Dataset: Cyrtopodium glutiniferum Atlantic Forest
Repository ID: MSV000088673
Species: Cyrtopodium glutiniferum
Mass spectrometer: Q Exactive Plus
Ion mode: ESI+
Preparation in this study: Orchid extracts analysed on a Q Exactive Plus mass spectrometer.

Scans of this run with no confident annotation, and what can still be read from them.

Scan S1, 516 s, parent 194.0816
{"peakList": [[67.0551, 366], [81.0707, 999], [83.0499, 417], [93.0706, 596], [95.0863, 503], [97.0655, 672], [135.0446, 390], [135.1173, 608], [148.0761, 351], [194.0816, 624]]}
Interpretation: Best ion formula, uncertain: C10H12NO3+. Estimated probability 0.79.
Fragment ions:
  67.0551 = C5H7+
  81.0707 = C6H9+
  83.0499 = C5H7O+
  93.0706 = C7H9+
  95.0863 = C7H11+ (C3HNO3 lost)
  97.0655 = C6H9O+ (C4H3NO2 lost)
  135.0446 = C8H7O2+ (C2H5NO lost)
  148.0761 = C9H10NO+ (CH2O2 lost)
  194.0816 = C10H12NO3+ precursor

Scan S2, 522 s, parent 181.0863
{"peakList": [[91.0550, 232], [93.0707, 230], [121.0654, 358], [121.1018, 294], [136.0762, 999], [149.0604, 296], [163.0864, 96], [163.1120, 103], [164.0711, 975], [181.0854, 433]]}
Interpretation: The ion is C10H13O3+. Some main peaks are unassigned, so the spectrum may be mixed.

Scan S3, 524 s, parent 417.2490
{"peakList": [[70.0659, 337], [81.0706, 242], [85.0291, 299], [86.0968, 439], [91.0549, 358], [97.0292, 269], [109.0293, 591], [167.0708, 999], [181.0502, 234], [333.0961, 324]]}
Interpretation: Fragments with one fitting formula: 109.0293 C6H5O2+, 97.0292 C5H5O2+, 91.0549 C7H7+, 86.0968 C5H12N+, 85.0291 C4H5O2+, 81.0706 C6H9+, 70.0659 C4H8N+. Commonly read as 91.0549 (benzyl or tropylium), 86.0968 (leucine or isoleucine immonium), 70.0659 (proline immonium), though other structures fit.
